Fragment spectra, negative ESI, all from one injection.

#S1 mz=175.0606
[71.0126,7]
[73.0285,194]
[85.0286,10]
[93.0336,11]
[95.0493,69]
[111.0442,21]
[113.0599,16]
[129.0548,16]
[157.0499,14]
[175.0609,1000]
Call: Tentative composition C7H11O5-. A better scan would help confirm this. Retention time: 645 s.

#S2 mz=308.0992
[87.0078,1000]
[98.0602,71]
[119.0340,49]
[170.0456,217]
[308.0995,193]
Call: Tentative composition C11H18NO9-. Another ion of the same compound would help confirm this. Retention time: 624 s.

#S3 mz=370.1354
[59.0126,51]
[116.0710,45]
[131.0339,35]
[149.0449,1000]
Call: No formula scored well. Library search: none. Retention time: 549 s.

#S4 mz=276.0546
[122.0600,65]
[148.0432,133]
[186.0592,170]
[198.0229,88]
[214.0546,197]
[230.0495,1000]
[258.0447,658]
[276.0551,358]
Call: Tentative composition C10H14NO6S-. Confidence 0.66. Retention time: 581 s.
Annotated peaks: 276.0551 C10H14NO6S- (precursor); 258.0447 C10H12NO5S- (H2O lost); 230.0495 C9H12NO4S- (CH2O2 lost); 214.0546 C9H12NO3S- (CH2O3 lost); 198.0229 C8H8NO3S- (C2H6O3 lost); 186.0592 C8H12NO2S- (C2H2O4 lost); 148.0432 C5H10NO2S-

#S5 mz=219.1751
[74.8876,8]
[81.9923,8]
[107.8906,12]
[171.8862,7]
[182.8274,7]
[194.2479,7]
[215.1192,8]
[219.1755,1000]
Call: Tentative composition C15H23O-. A better scan would help confirm this. Retention time: 597 s.

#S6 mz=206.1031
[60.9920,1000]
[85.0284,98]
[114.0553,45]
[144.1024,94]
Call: Tentative composition C8H16NO5-. Another ion of the same compound would help confirm this. Retention time: 597 s.

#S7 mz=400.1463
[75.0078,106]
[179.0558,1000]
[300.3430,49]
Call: Tentative composition C14H26NO12-. Confidence 0.68. Retention time: 514 s.
Annotated peaks: 179.0558 C6H11O6-

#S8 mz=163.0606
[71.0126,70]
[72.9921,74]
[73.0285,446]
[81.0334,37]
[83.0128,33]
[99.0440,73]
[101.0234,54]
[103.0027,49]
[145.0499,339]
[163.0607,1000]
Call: Tentative composition C6H11O5-. This spectrum alone may not be enough to confirm it. Retention time: 611 s.

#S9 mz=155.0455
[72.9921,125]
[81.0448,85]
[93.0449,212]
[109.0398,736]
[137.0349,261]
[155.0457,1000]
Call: Mass differences fit H2O to 137.0349, CH2O2 to 109.0398, C2H2O3 to 81.0448. No formula scored well. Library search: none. Retention time: 502 s.

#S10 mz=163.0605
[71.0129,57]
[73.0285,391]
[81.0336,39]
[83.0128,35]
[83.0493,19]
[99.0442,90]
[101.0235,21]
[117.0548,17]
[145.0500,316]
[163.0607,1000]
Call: Tentative composition C6H11O5-. Another ion of the same compound would help confirm this. Retention time: 533 s.

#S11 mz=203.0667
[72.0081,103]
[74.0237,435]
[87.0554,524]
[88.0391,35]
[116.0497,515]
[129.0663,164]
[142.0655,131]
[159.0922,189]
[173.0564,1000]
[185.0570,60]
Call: Mass differences fit CH2O to 173.0564, C2H2O3 to 129.0663, C5H7NO3 to 74.0237. Low-mass fragments fit 173.0564 C6H9N2O4-. No formula scored well. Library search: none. Retention time: 490 s.

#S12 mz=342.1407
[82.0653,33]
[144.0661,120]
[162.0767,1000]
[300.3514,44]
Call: Tentative composition C12H24NO10-. Another ion of the same compound would help confirm this. Confidence 0.63. Retention time: 654 s.
Annotated peaks: 162.0767 C6H12NO4-; 144.0661 C6H10NO3-

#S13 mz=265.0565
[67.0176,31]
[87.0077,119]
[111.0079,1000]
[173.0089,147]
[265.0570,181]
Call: Likely formula C9H14O9 ([M-H]-, ion C9H13O9-). Retention time: 701 s.

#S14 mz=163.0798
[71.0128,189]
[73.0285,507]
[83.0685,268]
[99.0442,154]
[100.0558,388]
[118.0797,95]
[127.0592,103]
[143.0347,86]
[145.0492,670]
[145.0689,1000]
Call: Mass differences fit H2O to 145.0689. No formula scored well. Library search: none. The spectrum may be mixed. Retention time: 657 s.

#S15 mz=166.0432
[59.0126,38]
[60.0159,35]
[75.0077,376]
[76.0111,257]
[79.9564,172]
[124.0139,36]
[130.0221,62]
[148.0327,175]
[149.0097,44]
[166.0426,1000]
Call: Mass differences fit H2O to 148.0327, 2 H2O to 130.0221. No formula scored well. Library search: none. Retention time: 594 s.

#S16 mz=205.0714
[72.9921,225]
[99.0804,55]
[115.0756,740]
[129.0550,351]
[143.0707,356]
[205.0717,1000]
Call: Tentative composition C8H13O6-. Another ion of the same compound would help confirm this. Retention time: 532 s.

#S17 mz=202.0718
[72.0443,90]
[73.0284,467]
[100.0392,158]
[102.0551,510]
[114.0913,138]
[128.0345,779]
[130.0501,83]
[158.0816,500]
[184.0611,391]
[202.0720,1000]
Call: The ion is C8H12NO5-. A better scan would help confirm this. Retention time: 611 s.

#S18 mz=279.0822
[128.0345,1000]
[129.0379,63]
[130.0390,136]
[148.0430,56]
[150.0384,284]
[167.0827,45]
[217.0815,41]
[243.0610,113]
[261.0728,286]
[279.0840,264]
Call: Mass differences fit H2O to 261.0728, 2 H2O to 243.0610, C5H7NO3 to 150.0384. Candidate ion formulas, none certain: C13H15N2O3S- (65% of fragment height). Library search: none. Retention time: 563 s.

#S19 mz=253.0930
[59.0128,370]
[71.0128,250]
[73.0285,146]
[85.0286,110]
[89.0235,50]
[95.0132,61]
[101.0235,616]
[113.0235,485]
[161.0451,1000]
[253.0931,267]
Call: Tentative composition C9H17O8-. This spectrum alone may not be enough to confirm it. Retention time: 543 s.

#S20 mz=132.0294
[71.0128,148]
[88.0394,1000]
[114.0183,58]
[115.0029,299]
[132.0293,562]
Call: Mass differences fit NH3 to 115.0029, CO2 to 88.0394. Low-mass fragments fit 115.0029 C4H3O4-. No formula scored well. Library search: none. Retention time: 706 s.

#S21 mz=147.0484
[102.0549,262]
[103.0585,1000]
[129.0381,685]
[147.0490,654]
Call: Mass differences fit H2O to 129.0381, CO2 to 103.0585. Candidate ion formulas, none certain: C6H11O2S- (58% of fragment height). If right, neutral C6H12O2S, [M-H]-. Assuming C6H11O2S-: fragment formulas: 129.0381 C6H9OS-, 103.0585 C5H11S-. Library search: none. Retention time: 695 s.

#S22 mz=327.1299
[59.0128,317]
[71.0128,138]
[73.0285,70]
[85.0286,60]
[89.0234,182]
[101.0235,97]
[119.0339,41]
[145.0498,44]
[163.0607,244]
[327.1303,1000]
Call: The ion is C12H23O10-. Retention time: 597 s.

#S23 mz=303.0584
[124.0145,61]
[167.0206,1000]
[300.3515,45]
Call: Candidate ion formulas, none certain: C9H11N4O8- (73% of fragment height). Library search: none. Retention time: 580 s.

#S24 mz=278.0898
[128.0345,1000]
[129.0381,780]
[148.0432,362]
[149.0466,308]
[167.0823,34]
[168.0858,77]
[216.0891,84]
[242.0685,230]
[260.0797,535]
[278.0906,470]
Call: The ion is C10H17N2O5S-. The selected precursor is its M+1 isotope peak. Retention time: 555 s.

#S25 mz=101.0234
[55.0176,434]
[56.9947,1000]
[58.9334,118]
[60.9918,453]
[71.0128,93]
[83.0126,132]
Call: Mass differences fit H2O to 83.0126, CH2O2 to 55.0176. No formula scored well. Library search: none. Retention time: 509 s.

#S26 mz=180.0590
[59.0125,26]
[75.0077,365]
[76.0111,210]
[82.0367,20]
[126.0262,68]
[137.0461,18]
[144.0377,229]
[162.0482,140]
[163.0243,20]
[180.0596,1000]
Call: Mass differences fit H2O to 162.0482, 2 H2O to 144.0377, 3 H2O to 126.0262. No formula scored well. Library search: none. Retention time: 519 s.

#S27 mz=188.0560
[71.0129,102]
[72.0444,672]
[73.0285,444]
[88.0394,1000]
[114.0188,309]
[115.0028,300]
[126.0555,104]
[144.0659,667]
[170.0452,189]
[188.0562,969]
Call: Mass differences fit H2O to 170.0452, CO2 to 144.0659. No formula scored well. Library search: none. Retention time: 637 s.

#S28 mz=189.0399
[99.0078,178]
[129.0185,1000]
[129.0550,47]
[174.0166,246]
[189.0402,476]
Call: Mass differences fit C2H4O2 to 129.0185. Candidate ion formulas, none certain: C7H9O6- (49% of fragment height). If right, neutral C7H10O6, [M-H]-. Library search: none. Retention time: 493 s.

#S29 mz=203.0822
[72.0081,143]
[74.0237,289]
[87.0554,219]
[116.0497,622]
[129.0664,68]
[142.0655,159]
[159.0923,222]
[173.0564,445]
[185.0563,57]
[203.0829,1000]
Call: Tentative composition C11H11N2O2-. This spectrum alone may not be enough to confirm it. Retention time: 496 s.

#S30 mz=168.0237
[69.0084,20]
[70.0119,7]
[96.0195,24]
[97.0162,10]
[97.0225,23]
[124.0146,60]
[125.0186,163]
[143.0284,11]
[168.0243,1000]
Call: Mass differences fit HNCO to 125.0186. Low-mass fragments fit 96.0195 C3H2N3O-. No formula scored well. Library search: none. Retention time: 583 s.

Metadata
Species: Homo sapiens
MS platform: Thermo Q Exactive HF hybrid Orbitrap
Time: infancy
Clinical group: peanut allergic
Material: feces
Sample: allergic infant: Allergic infant; chromatography: HILIC; SeQuant ZIC-pHILIC (150 x 2.1 mm,5um)
Project: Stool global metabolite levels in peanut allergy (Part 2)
